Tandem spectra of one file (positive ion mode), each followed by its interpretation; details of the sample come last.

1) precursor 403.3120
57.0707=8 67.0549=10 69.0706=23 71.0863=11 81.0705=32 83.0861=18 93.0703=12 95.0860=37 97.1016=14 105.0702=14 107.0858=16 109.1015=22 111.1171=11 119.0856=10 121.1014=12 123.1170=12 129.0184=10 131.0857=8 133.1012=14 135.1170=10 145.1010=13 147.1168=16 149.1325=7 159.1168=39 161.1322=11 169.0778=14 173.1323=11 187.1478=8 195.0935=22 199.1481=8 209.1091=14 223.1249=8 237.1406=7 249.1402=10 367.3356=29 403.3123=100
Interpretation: Precursor loses HCl to 367.3356. By mass alone: 173.1323 C13H17+, 161.1322 C12H17+, 159.1168 C12H15+, 149.1325 C11H17+, 147.1168 C11H15+, 145.1010 C11H13+, 135.1170 C10H15+, 133.1012 C10H13+, 131.0857 C10H11+, 123.1170 C9H15+, 121.1014 C9H13+, 119.0856 C9H11+, 111.1171 C8H15+, 109.1015 C8H13+, 107.0858 C8H11+, 105.0702 C8H9+, 97.1016 C7H13+, 95.0860 C7H11+, 93.0703 C7H9+, 83.0861 C6H11+, 81.0705 C6H9+, 71.0863 C5H11+, 69.0706 C5H9+, 67.0549 C5H7+, 57.0707 C4H9+. Tentative formulas, best first: C27H44Cl+, score 0.10. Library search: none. Elutes at 13.5 min.

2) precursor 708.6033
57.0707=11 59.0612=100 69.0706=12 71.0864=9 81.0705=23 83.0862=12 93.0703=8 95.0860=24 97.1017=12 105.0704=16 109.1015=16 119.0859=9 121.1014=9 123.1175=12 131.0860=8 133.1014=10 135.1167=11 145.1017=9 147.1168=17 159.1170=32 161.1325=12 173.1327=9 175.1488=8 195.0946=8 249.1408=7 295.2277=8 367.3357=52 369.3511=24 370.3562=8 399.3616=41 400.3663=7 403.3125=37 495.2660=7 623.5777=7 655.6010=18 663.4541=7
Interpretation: Tentative composition C44H83ClNO3+. Estimated probability 0.86. Elutes at 13.4 min.
Peak assignments: 57.0707 = C4H9+; 69.0706 = C5H9+; 71.0864 = C5H11+; 81.0705 = C6H9+; 83.0862 = C6H11+; 93.0703 = C7H9+; 95.0860 = C7H11+; 97.1017 = C7H13+; 105.0704 = C8H9+; 109.1015 = C8H13+; 119.0859 = C9H11+; 121.1014 = C9H13+; 123.1175 = C9H15+; 131.0860 = C10H11+; 133.1014 = C10H13+; 135.1167 = C10H15+; 145.1017 = C11H13+; 147.1168 = C11H15+; 159.1170 = C12H15+; 161.1325 = C12H17+; 173.1327 = C13H17+; 175.1488 = C13H19+; 195.0946 = C12H16Cl+; 249.1408 = C16H22Cl+; 295.2277 = C18H31O3+; 367.3357 = C27H43+; 369.3511 = C27H45+

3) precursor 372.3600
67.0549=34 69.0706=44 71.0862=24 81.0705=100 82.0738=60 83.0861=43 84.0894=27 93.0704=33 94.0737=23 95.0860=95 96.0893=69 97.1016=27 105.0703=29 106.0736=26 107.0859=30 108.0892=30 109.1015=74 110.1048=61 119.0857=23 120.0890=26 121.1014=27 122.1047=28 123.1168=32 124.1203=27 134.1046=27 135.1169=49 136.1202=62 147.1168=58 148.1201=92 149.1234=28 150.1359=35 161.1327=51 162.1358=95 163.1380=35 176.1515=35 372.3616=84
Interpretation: By mass alone: 161.1327 C12H17+, 147.1168 C11H15+, 135.1169 C10H15+, 123.1168 C9H15+, 121.1014 C9H13+, 119.0857 C9H11+, 109.1015 C8H13+, 107.0859 C8H11+, 105.0703 C8H9+, 97.1016 C7H13+, 95.0860 C7H11+, 93.0704 C7H9+, 83.0861 C6H11+, 81.0705 C6H9+, 71.0862 C5H11+, 69.0706 C5H9+, 67.0549 C5H7+. No formula scored well. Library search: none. Elutes at 13.5 min.

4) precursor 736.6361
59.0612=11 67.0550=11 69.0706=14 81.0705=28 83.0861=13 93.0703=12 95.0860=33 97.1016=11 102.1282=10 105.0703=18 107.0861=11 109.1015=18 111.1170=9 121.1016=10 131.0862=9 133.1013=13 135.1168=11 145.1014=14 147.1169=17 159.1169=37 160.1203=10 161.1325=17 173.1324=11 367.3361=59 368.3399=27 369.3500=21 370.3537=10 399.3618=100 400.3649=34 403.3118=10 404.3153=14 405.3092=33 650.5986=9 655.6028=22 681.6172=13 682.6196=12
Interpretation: By mass alone: 173.1324 C13H17+, 161.1325 C12H17+, 159.1169 C12H15+, 147.1169 C11H15+, 145.1014 C11H13+, 135.1168 C10H15+, 133.1013 C10H13+, 131.0862 C10H11+, 121.1016 C9H13+, 111.1170 C8H15+, 109.1015 C8H13+, 107.0861 C8H11+, 105.0703 C8H9+, 102.1282 C6H16N+, 97.1016 C7H13+, 95.0860 C7H11+, 93.0703 C7H9+, 83.0861 C6H11+, 81.0705 C6H9+, 69.0706 C5H9+, 67.0550 C5H7+, 59.0612 C2H7N2+. No formula scored well. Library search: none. Elutes at 13.3 min.

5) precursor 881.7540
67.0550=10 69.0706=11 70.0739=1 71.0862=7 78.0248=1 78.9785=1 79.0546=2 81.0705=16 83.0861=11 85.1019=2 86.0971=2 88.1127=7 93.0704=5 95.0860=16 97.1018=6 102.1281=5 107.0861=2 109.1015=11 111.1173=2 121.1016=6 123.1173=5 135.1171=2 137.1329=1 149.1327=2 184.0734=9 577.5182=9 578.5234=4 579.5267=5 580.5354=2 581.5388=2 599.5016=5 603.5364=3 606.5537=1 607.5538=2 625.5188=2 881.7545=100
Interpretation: By mass alone: 149.1327 C11H17+, 137.1329 C10H17+, 135.1171 C10H15+, 123.1173 C9H15+, 121.1016 C9H13+, 111.1173 C8H15+, 109.1015 C8H13+, 107.0861 C8H11+, 102.1281 C6H16N+, 97.1018 C7H13+, 95.0860 C7H11+, 93.0704 C7H9+, 88.1127 C5H14N+, 86.0971 C5H12N+, 85.1019 C6H13+, 83.0861 C6H11+, 81.0705 C6H9+, 79.0546 C6H7+, 71.0862 C5H11+, 69.0706 C5H9+, 67.0550 C5H7+. No formula scored well. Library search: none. Elutes at 13.4 min.

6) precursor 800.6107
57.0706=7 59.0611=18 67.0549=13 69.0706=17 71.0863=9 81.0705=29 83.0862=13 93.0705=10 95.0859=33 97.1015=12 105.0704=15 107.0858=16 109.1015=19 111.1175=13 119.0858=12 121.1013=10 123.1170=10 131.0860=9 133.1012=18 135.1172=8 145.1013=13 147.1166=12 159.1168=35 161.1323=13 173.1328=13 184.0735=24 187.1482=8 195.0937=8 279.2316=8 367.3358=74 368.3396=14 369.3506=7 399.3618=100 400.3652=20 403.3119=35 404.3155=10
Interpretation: By mass alone: 173.1328 C13H17+, 161.1323 C12H17+, 159.1168 C12H15+, 147.1166 C11H15+, 145.1013 C11H13+, 135.1172 C10H15+, 133.1012 C10H13+, 131.0860 C10H11+, 123.1170 C9H15+, 121.1013 C9H13+, 119.0858 C9H11+, 111.1175 C8H15+, 109.1015 C8H13+, 107.0858 C8H11+, 105.0704 C8H9+, 97.1015 C7H13+, 95.0859 C7H11+, 93.0705 C7H9+, 83.0862 C6H11+, 81.0705 C6H9+, 71.0863 C5H11+, 69.0706 C5H9+, 67.0549 C5H7+, 59.0611 C2H7N2+, 57.0706 C4H9+. No formula scored well. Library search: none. Elutes at 13.7 min.

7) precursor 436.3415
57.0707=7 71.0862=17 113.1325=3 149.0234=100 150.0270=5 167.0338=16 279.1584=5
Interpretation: Likely formula C26H42O4 ([M+NH4]+, ion C26H46NO4+). Estimated probability 0.92. Elutes at 13.5 min.
Peak assignments: 57.0707 = C4H9+; 71.0862 = C5H11+; 149.0234 = C8H5O3+; 167.0338 = C8H7O4+; 279.1584 = C16H23O4+ (C10H23N lost)
Possible structures for C26H42O4 [M+NH4]+ (probability): Dinonyl phthalate, CCCCCCCCCOC(=O)c1ccccc1C(=O)OCCCCCCCCC, p=0.11; Octyl decyl phthalate, CCCCCCCCCCOC(=O)c1ccccc1C(=O)OCCCCCCCC, p=0.05; 1-O-heptyl 2-O-undecyl benzene-1,2-dicarboxylate, CCCCCCCCCCCOC(=O)c1ccccc1C(=O)OCCCCCCC, p=0.04; bis(2-ethylheptyl) benzene-1,2-dicarboxylate, CCCCCC(CC)COC(=O)c1ccccc1C(=O)OCC(CC)CCCCC, p=0.03; something else, p=0.77

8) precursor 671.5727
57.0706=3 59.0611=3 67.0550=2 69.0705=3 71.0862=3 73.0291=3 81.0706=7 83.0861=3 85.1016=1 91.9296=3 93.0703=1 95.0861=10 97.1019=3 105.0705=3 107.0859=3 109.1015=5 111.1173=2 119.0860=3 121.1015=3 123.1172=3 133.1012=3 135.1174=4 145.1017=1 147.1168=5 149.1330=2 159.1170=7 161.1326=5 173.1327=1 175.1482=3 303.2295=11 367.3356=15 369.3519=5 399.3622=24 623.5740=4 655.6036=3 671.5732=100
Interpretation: Likely formula C45H76O2 ([M+Na]+, ion C45H76NaO2+). Estimated probability 0.90. Elutes at 13.4 min.
Peak assignments: 57.0706 = C4H9+; 67.0550 = C5H7+; 69.0705 = C5H9+; 71.0862 = C5H11+; 73.0291 = C3H5O2+; 81.0706 = C6H9+; 83.0861 = C6H11+; 85.1016 = C6H13+; 93.0703 = C7H9+; 95.0861 = C7H11+; 97.1019 = C7H13+; 105.0705 = C8H9+; 107.0859 = C8H11+; 109.1015 = C8H13+; 111.1173 = C8H15+; 119.0860 = C9H11+; 121.1015 = C9H13+; 123.1172 = C9H15+; 133.1012 = C10H13+; 135.1174 = C10H15+; 145.1017 = C11H13+; 147.1168 = C11H15+; 149.1330 = C11H17+; 159.1170 = C12H15+; 161.1326 = C12H17+; 173.1327 = C13H17+; 175.1482 = C13H19+; 303.2295 = C18H32NaO2+; 671.5732 = C45H76NaO2+ (precursor)

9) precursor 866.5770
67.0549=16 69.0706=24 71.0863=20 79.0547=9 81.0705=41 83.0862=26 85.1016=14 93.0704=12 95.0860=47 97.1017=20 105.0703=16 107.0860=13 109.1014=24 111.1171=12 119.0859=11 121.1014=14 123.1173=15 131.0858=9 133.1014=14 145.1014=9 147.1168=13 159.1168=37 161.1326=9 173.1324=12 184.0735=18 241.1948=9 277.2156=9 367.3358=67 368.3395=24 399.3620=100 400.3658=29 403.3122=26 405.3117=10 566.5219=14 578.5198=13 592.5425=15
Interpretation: By mass alone: 173.1324 C13H17+, 161.1326 C12H17+, 159.1168 C12H15+, 147.1168 C11H15+, 145.1014 C11H13+, 133.1014 C10H13+, 131.0858 C10H11+, 123.1173 C9H15+, 121.1014 C9H13+, 119.0859 C9H11+, 111.1171 C8H15+, 109.1014 C8H13+, 107.0860 C8H11+, 105.0703 C8H9+, 97.1017 C7H13+, 95.0860 C7H11+, 93.0704 C7H9+, 85.1016 C6H13+, 83.0862 C6H11+, 81.0705 C6H9+, 79.0547 C6H7+, 71.0863 C5H11+, 69.0706 C5H9+, 67.0549 C5H7+. No formula scored well. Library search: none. Elutes at 13.4 min.

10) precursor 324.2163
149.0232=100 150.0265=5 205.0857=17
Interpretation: Tentatively 2-O-(3-methylbutyl) 1-O-pentyl benzene-1,2-dicarboxylate, CCCCCOC(=O)c1ccccc1C(=O)OCCC(C)C or a related isomer (C18H26O4, [M+NH4]+). Estimated probability 0.51. Elutes at 13.7 min.
Peak assignments: 149.0232 = C8H5O3+ (C10H25NO lost)

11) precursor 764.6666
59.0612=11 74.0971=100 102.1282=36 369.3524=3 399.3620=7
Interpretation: By mass alone: 102.1282 C6H16N+, 74.0971 C4H12N+, 59.0612 C2H7N2+. No formula scored well. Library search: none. Elutes at 13.4 min.

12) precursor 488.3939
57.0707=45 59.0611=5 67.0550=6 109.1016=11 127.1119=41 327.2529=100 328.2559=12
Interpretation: Tentative composition C27H54NO6+. Elutes at 13.5 min.
Peak assignments: 57.0707 = C4H9+; 67.0550 = C5H7+; 109.1016 = C8H13+; 127.1119 = C8H15O+; 327.2529 = C19H35O4+ (C8H19NO2 lost)

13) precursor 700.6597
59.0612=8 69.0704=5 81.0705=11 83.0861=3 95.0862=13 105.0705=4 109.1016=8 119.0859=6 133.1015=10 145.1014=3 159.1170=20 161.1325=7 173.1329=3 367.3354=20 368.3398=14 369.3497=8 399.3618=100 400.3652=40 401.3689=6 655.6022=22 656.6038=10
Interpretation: Likely formula C46H82O3 ([M+NH4]+, ion C46H86NO3+). Estimated probability 0.89. Elutes at 13.3 min.
Peak assignments: 69.0704 = C5H9+; 81.0705 = C6H9+; 95.0862 = C7H11+; 109.1016 = C8H13+; 119.0859 = C9H11+; 133.1015 = C10H13+; 159.1170 = C12H15+; 161.1325 = C12H17+; 367.3354 = C27H43+; 399.3618 = C28H47O+; 655.6022 = C44H79O3+ (C2H7N lost)

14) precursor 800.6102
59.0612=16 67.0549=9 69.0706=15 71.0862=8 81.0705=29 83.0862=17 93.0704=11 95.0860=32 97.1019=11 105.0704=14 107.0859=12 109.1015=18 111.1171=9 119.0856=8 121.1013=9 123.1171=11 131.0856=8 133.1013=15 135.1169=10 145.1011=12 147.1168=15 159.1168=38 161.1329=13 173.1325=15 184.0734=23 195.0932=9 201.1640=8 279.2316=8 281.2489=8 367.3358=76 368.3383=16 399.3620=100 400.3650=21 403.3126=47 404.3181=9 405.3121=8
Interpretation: By mass alone: 173.1325 C13H17+, 161.1329 C12H17+, 159.1168 C12H15+, 147.1168 C11H15+, 145.1011 C11H13+, 135.1169 C10H15+, 133.1013 C10H13+, 131.0856 C10H11+, 123.1171 C9H15+, 121.1013 C9H13+, 119.0856 C9H11+, 111.1171 C8H15+, 109.1015 C8H13+, 107.0859 C8H11+, 105.0704 C8H9+, 97.1019 C7H13+, 95.0860 C7H11+, 93.0704 C7H9+, 83.0862 C6H11+, 81.0705 C6H9+, 71.0862 C5H11+, 69.0706 C5H9+, 67.0549 C5H7+, 59.0612 C2H7N2+. No formula scored well. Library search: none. Elutes at 13.4 min.

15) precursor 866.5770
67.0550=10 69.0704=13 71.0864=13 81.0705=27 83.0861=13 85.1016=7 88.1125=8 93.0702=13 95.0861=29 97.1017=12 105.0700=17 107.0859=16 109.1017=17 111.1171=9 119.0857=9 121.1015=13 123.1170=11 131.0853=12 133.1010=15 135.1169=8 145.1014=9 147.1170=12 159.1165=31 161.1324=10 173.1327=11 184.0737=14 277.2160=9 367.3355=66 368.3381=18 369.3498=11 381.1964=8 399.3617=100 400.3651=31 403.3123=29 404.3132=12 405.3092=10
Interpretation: By mass alone: 173.1327 C13H17+, 161.1324 C12H17+, 159.1165 C12H15+, 147.1170 C11H15+, 145.1014 C11H13+, 135.1169 C10H15+, 133.1010 C10H13+, 131.0853 C10H11+, 123.1170 C9H15+, 121.1015 C9H13+, 119.0857 C9H11+, 111.1171 C8H15+, 109.1017 C8H13+, 107.0859 C8H11+, 105.0700 C8H9+, 97.1017 C7H13+, 95.0861 C7H11+, 93.0702 C7H9+, 88.1125 C5H14N+, 85.1016 C6H13+, 83.0861 C6H11+, 81.0705 C6H9+, 71.0864 C5H11+, 69.0704 C5H9+, 67.0550 C5H7+. No formula scored well. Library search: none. Elutes at 13.7 min.

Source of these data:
Sample origin: Homo sapiens
Study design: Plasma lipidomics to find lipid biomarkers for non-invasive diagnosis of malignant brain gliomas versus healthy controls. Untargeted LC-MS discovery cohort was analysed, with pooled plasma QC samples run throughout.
Material: plasma
Extract: chloroform/methanol (2:1)
Title: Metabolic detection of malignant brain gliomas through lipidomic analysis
